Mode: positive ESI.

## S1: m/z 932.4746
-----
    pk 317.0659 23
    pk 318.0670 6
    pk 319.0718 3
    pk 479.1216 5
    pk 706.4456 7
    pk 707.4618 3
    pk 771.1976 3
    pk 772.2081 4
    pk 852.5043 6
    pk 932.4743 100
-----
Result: Losses from the precursor: HPO3 to 852.5043. Formula: undetermined. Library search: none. Eluted at 5.8 min.

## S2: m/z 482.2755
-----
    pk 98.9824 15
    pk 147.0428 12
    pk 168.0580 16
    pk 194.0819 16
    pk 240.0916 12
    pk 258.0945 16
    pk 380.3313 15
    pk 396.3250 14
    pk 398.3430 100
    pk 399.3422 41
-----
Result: Formula: undetermined. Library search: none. Eluted at 5.9 min.

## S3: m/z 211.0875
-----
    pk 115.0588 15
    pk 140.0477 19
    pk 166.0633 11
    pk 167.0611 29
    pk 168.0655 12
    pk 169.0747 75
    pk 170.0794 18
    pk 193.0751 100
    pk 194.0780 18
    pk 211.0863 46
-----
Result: Likely 1-acetyl beta carboline, CC(=O)c1nccc2c1[nH]c1ccccc12 (C13H10N2O, [M+H]+). Likely class: Harmala alkaloids. A better scan would help confirm this. Eluted at 6.7 min.
Structure candidates for C13H10N2O [M+H]+, most likely first: 0.88 1-acetyl beta carboline, CC(=O)c1nccc2c1[nH]c1ccccc12; 0.12 none of these
Fragment ions: 167.0611: C11H7N2+ (loss of C2H4O); 169.0747: C11H9N2+ (loss of C2H2O); 193.0751: C13H9N2+ (loss of H2O); 211.0863: precursor

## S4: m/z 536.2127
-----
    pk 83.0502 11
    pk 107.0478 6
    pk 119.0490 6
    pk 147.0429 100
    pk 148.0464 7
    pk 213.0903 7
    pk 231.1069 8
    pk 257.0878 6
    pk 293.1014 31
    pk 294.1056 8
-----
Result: Ion formula probably C26H34NO11+. Eluted at 6.1 min.
Fragment ions: 83.0502: C5H7O+; 107.0478: C7H7O+; 119.0490: C8H7O+; 147.0429: C9H7O2+; 213.0903: C14H13O2+; 257.0878: C8H17O9+; 293.1014: C15H17O6+

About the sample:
Source: Solanum tuberosum
Mass spectrometer: maXis Impact
Preparation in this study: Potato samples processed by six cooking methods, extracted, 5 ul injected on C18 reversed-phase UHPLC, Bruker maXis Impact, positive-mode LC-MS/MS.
This injection: method: C18 reversed-phase, positive polarity, maXis Impact; material: potato tuber; flesh color: Purple; strain: Purple Majesty; treatment: Chips
Data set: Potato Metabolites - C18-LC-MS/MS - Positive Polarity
Keywords: Potato metabolites
MassIVE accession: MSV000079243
